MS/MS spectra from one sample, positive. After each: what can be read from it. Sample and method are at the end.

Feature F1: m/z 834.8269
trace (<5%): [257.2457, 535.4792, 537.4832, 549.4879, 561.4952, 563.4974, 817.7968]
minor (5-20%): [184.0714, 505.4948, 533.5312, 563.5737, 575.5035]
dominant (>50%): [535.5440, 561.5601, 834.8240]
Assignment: Best ion formula, uncertain: C54H108NO4+. Confidence 0.63. It comes off at 11.4 min.
Peak assignments: 834.8240 = C54H108NO4+ (precursor); 563.5737 = C38H75O2+; 561.5601 = C38H73O2+; 535.5440 = C36H71O2+; 533.5312 = C36H69O2+; 505.4948 = C34H65O2+

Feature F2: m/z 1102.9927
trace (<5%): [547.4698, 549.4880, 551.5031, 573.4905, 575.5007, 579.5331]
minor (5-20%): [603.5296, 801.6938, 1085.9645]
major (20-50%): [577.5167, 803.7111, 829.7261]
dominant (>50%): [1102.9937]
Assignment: Best ion formula, uncertain: C69H132NO8+. Confidence 0.67. It comes off at 11.1 min.
Peak assignments: 1102.9937 = C69H132NO8+ (precursor); 1085.9645 = C69H129O8+ (loss of NH3); 829.7261 = C53H97O6+; 803.7111 = C51H95O6+; 801.6938 = C51H93O6+

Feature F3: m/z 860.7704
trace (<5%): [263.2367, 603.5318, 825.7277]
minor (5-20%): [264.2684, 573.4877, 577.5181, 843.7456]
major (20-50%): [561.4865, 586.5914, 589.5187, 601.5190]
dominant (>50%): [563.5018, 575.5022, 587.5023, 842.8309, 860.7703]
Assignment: Ion formula C54H102NO6+; adduct and structure open. Confidence 1.00. It comes off at 10.3 min.
Peak assignments: 860.7703 = C54H102NO6+ (precursor); 843.7456 = C54H99O6+ (loss of NH3); 603.5318 = C39H71O4+; 601.5190 = C39H69O4+; 589.5187 = C38H69O4+; 587.5023 = C38H67O4+; 586.5914 = C40H76NO+; 577.5181 = C37H69O4+; 575.5022 = C37H67O4+; 573.4877 = C37H65O4+; 563.5018 = C36H67O4+; 561.4865 = C36H65O4+; 264.2684 = C18H34N+

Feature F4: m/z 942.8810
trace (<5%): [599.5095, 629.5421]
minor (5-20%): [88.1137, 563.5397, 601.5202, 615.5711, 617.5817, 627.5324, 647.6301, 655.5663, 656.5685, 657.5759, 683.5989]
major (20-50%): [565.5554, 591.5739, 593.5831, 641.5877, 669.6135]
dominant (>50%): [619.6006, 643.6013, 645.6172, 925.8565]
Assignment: Best ion formula, uncertain: C61H116NO5+. It comes off at 11.3 min.
Peak assignments: 925.8565 = C61H113O5+ (loss of NH3); 669.6135 = C45H81O3+; 647.6301 = C43H83O3+; 645.6172 = C43H81O3+; 643.6013 = C43H79O3+; 641.5877 = C43H77O3+; 619.6006 = C41H79O3+; 617.5817 = C41H77O3+; 615.5711 = C41H75O3+; 601.5202 = C39H69O4+; 593.5831 = C39H77O3+; 591.5739 = C39H75O3+; 565.5554 = C37H73O3+; 563.5397 = C37H71O3+

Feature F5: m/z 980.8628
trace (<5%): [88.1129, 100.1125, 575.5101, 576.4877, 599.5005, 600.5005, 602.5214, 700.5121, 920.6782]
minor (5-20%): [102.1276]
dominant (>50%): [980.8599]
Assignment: Best ion formula, uncertain: C63H114NO6+. Confidence 0.81. It comes off at 10.2 min.
Peak assignments: 980.8599 = C63H114NO6+ (precursor); 600.5005 = C38H66NO4+; 599.5005 = C39H67O4+

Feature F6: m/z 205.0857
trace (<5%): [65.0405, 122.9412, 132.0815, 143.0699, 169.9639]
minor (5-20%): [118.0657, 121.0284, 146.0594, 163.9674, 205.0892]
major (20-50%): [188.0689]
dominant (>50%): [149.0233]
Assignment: [M+H-H2O]+ of C12H14O4; a weak lead is Monobutyl phthalate, CCCCOC(=O)c1ccccc1C(=O)O or something close to it. Confidence 0.63. It comes off at 11.6 min.
Peak assignments: 149.0233 = C8H5O3+ (loss of C4H8); 121.0284 = C7H5O2+ (loss of C5H8O)
Possible structures for C12H14O4 [M+H-H2O]+ (probability): 0.40 Monobutyl phthalate, CCCCOC(=O)c1ccccc1C(=O)O; 0.60 other

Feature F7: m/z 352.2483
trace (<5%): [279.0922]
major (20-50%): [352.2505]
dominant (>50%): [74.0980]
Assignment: Best ion formula, uncertain: C20H34NO4+. This scan alone may not settle the call. It comes off at 11.6 min.

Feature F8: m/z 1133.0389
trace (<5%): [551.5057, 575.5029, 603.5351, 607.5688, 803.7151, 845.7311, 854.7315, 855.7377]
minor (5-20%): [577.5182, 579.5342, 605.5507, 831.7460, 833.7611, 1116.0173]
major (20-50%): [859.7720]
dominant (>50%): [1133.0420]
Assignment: [M+NH4]+ of C71H134O8; a weak lead is CCCCCCCCC=CCCCCCCCC(=O)OCC(COC(=O)CCCCCCCCCCCCCCC)OC(=O)CCCCCCCCCCC(CCCCCC)OC(=O)CCCCCCCCCCCCCCC or something close to it. Confidence 0.53. It comes off at 11.5 min.
Peak assignments: 1133.0420 = C71H138NO8+ (precursor); 1116.0173 = C71H135O8+ (loss of NH3); 859.7720 = C55H103O6+; 833.7611 = C53H101O6+; 831.7460 = C53H99O6+; 803.7151 = C51H95O6+
Possible structures for C71H134O8 [M+NH4]+ (probability): 0.36 CCCCCCCCC=CCCCCCCCC(=O)OCC(COC(=O)CCCCCCCCCCCCCCC)OC(=O)CCCCCCCCCCC(CCCCCC)OC(=O)CCCCCCCCCCCCCCC; 0.17 CCCCCCCCC=CCCCCCCCC(=O)OCC(COC(=O)CCCCCCCCCCCCCCCCC)OC(=O)CCCCCCCCC(CCCCCC)OC(=O)CCCCCCCCCCCCCCC; 0.03 CCCCCCCCC=CCCCCCCCC(=O)OC(COC(=O)CCCCCCCCCCCCCCC)COC(=O)CCCCCCCC(CCCCCCCCC)OC(=O)CCCCCCCCCCCCCCC (in silico); 0.44 other

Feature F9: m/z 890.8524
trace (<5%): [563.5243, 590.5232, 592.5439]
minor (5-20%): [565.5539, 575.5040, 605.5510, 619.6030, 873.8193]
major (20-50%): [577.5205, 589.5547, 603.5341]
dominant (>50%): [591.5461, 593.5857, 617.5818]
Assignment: Best ion formula, uncertain: C57H112NO5+. Confidence 0.56. It comes off at 11.2 min.
Peak assignments: 619.6030 = C41H79O3+; 617.5818 = C41H77O3+; 605.5510 = C39H73O4+; 593.5857 = C39H77O3+; 589.5547 = C39H73O3+; 577.5205 = C37H69O4+; 565.5539 = C37H73O3+

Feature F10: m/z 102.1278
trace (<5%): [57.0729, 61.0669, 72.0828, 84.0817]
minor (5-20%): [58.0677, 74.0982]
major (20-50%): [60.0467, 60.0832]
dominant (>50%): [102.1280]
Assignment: Best ion formula, uncertain: C6H16N+. May be an in-source fragment. It comes off at 10.9 min.

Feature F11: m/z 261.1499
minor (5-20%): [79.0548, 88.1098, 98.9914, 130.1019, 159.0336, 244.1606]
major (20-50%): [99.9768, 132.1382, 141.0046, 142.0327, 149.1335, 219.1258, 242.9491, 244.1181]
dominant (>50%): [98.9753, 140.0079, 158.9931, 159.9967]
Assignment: Fragments with one fitting formula: 149.1335 C11H17+, 79.0548 C6H7+. No confident formula. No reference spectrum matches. It comes off at 11.4 min.

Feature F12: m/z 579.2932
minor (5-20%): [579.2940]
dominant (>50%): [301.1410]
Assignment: Best ion formula, uncertain: C32H44NaO8+. Confidence 0.82. It comes off at 11.4 min.

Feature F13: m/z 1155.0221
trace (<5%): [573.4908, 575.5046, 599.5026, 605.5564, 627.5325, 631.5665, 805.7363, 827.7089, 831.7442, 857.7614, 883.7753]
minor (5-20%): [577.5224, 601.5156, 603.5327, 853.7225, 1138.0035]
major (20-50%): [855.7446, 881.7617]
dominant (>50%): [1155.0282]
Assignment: [M+NH4]+ of C73H132O8; a weak lead is CCCCCC=CCC=CCCCCCCCC(=O)OCC(COC(=O)CCCCCCCC=CCC=CCCCCC)OC(=O)CCCCCC(CCCCCCCCCCC)OC(=O)CCCCCCCCCCCCCCC or something close to it. Confidence 0.53. It comes off at 11.2 min.
Peak assignments: 1155.0282 = C73H136NO8+ (precursor); 1138.0035 = C73H133O8+ (loss of NH3); 883.7753 = C57H103O6+; 881.7617 = C57H101O6+; 857.7614 = C55H101O6+; 855.7446 = C55H99O6+; 853.7225 = C55H97O6+; 831.7442 = C53H99O6+; 827.7089 = C53H95O6+
Possible structures for C73H132O8 [M+NH4]+ (probability): 0.22 CCCCCC=CCC=CCCCCCCCC(=O)OCC(COC(=O)CCCCCCCC=CCC=CCCCCC)OC(=O)CCCCCCCC(CCCCCCCCC)OC(=O)CCCCCCCCCCCCCCC; 0.18 CCCCCC=CCC=CCCCCCCCC(=O)OCC(COC(=O)CCCCCCCC=CCC=CCCCCC)OC(=O)CCCCCC(CCCCCCCCCCC)OC(=O)CCCCCCCCCCCCCCC; 0.13 CCCCCC=CCC=CCCCCCCCC(=O)OCC(COC(=O)CCCCCCCC=CCC=CCCCCC)OC(=O)CCCC(CCCCCCCCCCCCC)OC(=O)CCCCCCCCCCCCCCC; 0.47 other

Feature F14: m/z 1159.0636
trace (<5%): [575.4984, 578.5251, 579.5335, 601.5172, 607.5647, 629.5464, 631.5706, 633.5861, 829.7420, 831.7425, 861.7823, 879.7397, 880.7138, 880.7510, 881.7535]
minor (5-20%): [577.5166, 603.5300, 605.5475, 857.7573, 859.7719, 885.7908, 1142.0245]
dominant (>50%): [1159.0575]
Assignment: Ion C73H140NO8+, likely [M+NH4]+ of C73H136O8; structure open. Confidence 0.96. It comes off at 11.6 min.
Peak assignments: 1159.0575 = C73H140NO8+ (precursor); 1142.0245 = C73H137O8+ (loss of NH3); 885.7908 = C57H105O6+; 861.7823 = C54H103NO6+•; 859.7719 = C55H103O6+; 857.7573 = C55H101O6+; 831.7425 = C53H99O6+
Possible structures for C73H136O8 [M+NH4]+ (probability): 0.09 CCCCCCCCC=CCCCCCCCC(=O)OCC(COC(=O)CCCCCCCCCCCCCCC)OC(=O)CCCCCCCC(CCCCCCCCC)OC(=O)CCCCCCCC=CCCCCCCCC; 0.05 CCCCCC=CCC=CCCCCCCCC(=O)OCC(COC(=O)CCCCCCCCCCCCCCCCC)OC(=O)CCCCCCCC(CCCCCCCCC)OC(=O)CCCCCCCCCCCCCCC; 0.03 CCCCCC=CCC=CCCCCCCCC(=O)OC(COC(=O)CCCCCCCCCCCCCCCCC)COC(=O)CCCCCCCC(CCCCCCCCC)OC(=O)CCCCCCCCCCCCCCC (in silico); 0.83 other

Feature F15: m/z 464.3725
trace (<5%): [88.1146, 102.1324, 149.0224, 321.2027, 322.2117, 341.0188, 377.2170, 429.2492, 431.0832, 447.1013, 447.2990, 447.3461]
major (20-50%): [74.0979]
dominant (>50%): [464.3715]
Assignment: Best ion formula, uncertain: C28H50NO4+. This scan alone may not settle the call. It comes off at 11.5 min.

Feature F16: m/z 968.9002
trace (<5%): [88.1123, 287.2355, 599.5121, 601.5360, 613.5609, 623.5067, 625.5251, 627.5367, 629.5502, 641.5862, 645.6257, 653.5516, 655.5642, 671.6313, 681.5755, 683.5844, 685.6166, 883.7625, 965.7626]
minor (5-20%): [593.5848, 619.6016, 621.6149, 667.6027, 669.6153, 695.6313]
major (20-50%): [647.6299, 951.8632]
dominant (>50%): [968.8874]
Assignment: Best ion formula, uncertain: C63H118NO5+. This ion alone may not settle the call. Confidence 0.79. It comes off at 11.4 min.
Peak assignments: 695.6313 = C47H83O3+; 671.6313 = C45H83O3+; 669.6153 = C45H81O3+; 667.6027 = C45H79O3+; 647.6299 = C43H83O3+; 629.5502 = C41H73O4+; 627.5367 = C41H71O4+; 621.6149 = C41H81O3+; 619.6016 = C41H79O3+; 593.5848 = C39H77O3+; 88.1123 = C5H14N+

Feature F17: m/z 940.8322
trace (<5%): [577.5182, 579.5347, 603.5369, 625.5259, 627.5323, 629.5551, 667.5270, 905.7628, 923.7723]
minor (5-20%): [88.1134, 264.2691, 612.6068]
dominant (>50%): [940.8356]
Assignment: Best ion formula, uncertain: C60H110NO6+. Confidence 0.70. It comes off at 10.0 min.
Peak assignments: 940.8356 = C60H110NO6+ (precursor); 627.5323 = C41H71O4+; 612.6068 = C42H78NO+; 603.5369 = C39H71O4+; 579.5347 = C37H71O4+; 577.5182 = C37H69O4+; 264.2691 = C18H34N+

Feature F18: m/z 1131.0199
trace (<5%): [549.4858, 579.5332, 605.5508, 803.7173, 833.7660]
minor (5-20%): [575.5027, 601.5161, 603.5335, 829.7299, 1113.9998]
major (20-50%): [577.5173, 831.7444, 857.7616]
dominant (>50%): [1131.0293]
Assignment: Ion C71H136NO8+, likely [M+NH4]+ of C71H132O8; structure open. Confidence 0.85. It comes off at 11.3 min.
Peak assignments: 1131.0293 = C71H136NO8+ (precursor); 1113.9998 = C71H133O8+ (loss of NH3); 857.7616 = C55H101O6+; 831.7444 = C53H99O6+; 829.7299 = C53H97O6+; 803.7173 = C51H95O6+

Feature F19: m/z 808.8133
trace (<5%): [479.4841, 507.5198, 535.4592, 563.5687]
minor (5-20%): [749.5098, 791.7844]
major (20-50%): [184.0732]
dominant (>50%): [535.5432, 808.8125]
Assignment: Ion C52H106NO4+, likely [M+NH4]+ of C52H102O4; structure open. This scan alone may not settle the call. Confidence 0.76. It comes off at 11.4 min.
Peak assignments: 808.8125 = C52H106NO4+ (precursor); 791.7844 = C52H103O4+ (loss of NH3); 535.5432 = C36H71O2+; 479.4841 = C32H63O2+
Possible structures for C52H102O4 [M+NH4]+ (probability): 0.10 2-hexadecanoyloxyicosyl hexadecanoate, CCCCCCCCCCCCCCCCCCC(COC(=O)CCCCCCCCCCCCCCC)OC(=O)CCCCCCCCCCCCCCC; 0.90 other

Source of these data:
Organism or sample type: Mus musculus
This injection: method: QTOF positive mode; medium: high fat diet for 10 weeks; genotype: wild type; material: liver
Title: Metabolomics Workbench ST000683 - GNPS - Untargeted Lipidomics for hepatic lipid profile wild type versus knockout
Tags: Metabolomics Workbench, ST000683, MS analysis
